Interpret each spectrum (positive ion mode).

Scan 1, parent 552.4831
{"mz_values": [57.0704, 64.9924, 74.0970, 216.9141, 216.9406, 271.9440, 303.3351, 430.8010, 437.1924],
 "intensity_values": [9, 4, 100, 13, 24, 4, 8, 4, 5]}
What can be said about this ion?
Low-mass fragments fit 74.0970 C4H12N+, 57.0704 C4H9+. No formula scored well. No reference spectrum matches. RT 11.0 min.

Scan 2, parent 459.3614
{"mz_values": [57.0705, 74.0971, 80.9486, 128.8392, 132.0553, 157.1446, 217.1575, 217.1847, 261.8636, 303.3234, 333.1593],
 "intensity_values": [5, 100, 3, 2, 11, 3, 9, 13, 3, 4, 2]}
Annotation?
Low-mass fragments fit 74.0971 C4H12N+. Ranked ion formulas (unconfirmed): C25H51N2O3S+ (31% of fragment height). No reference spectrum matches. RT 11.3 min.

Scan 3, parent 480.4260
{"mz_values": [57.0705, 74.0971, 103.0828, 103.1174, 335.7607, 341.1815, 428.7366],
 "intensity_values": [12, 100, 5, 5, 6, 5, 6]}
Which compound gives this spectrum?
The ion is C26H58NO6+. Class: Organooxygen compounds. A better scan would help confirm this. (p = 0.96). RT 11.3 min.
Fragment ions: 57.0705 = C4H9+

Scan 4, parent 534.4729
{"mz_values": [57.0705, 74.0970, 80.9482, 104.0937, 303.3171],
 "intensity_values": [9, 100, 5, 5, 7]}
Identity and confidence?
Low-mass fragments fit 74.0970 C4H12N+. Ranked ion formulas (unconfirmed): C30H64NO6+ (50% of fragment height). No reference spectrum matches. RT 11.7 min.

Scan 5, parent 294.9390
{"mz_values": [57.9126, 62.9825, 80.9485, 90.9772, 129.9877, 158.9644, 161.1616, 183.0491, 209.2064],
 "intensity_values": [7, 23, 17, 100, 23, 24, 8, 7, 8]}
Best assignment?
Reads as inorganic or metal-containing ion. (p = 0.80). RT 11.9 min.

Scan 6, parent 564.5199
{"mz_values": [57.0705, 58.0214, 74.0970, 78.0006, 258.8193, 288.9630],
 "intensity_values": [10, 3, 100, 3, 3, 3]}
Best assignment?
Low-mass fragments fit 74.0970 C4H12N+, 57.0705 C4H9+. No formula scored well. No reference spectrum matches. RT 12.0 min.

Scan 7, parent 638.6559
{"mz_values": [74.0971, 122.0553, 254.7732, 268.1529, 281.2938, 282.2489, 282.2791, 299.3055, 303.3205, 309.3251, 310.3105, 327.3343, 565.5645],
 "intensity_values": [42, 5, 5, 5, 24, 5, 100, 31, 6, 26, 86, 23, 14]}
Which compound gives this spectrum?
Low-mass fragments fit 74.0971 C4H12N+. Ranked ion formulas (unconfirmed): C40H84N3O2+ (42% of fragment height). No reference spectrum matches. RT 12.0 min.

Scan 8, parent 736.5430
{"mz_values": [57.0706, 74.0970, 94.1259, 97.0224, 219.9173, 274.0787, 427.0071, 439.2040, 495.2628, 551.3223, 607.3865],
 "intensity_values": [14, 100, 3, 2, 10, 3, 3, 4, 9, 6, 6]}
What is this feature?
Low-mass fragments fit 74.0970 C4H12N+. Ranked ion formulas (unconfirmed): C46H75NO4P+ (41% of fragment height). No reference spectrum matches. RT 12.0 min.

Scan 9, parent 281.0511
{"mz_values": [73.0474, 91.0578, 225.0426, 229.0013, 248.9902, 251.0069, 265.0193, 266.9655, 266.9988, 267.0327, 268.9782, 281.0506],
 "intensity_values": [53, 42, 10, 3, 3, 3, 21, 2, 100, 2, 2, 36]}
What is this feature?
Reads as siloxane background ion. (p = 0.95). RT 14.2 min.

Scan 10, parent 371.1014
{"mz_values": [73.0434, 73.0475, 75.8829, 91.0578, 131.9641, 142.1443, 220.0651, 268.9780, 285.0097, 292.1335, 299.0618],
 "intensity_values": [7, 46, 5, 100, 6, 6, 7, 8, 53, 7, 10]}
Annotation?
Reads as siloxane background ion. (p = 0.95). RT 14.7 min.

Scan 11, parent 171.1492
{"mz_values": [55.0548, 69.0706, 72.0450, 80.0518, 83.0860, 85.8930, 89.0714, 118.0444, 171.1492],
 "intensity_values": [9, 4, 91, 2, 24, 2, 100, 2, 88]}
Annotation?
Likely formula C9H18N2O ([M+H]+, ion C9H19N2O+). (p = 0.90). RT 16.0 min.
Fragment ions: 171.1492 = precursor; 89.0714 = C3H9N2O+; 83.0860 = C6H11+; 72.0450 = C3H6NO+; 55.0548 = C4H7+
Structure candidates for C9H18N2O [M+H]+, most likely first: 19% 3-Cyclohexyl-1,1-dimethylurea, CN(C)C(=O)NC1CCCCC1; 81% not listed

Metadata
Source given for the study: environmental samples
Mass spectrometer: Q Exactive
Study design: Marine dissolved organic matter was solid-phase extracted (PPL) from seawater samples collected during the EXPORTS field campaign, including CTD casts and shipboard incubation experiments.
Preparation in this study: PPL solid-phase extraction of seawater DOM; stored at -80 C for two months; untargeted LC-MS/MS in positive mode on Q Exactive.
Sample metadata: method: LC-MS/MS positive mode, Q Exactive; setting: CTD cast seawater; material: seawater dissolved organic matter (PPL extract)
Project: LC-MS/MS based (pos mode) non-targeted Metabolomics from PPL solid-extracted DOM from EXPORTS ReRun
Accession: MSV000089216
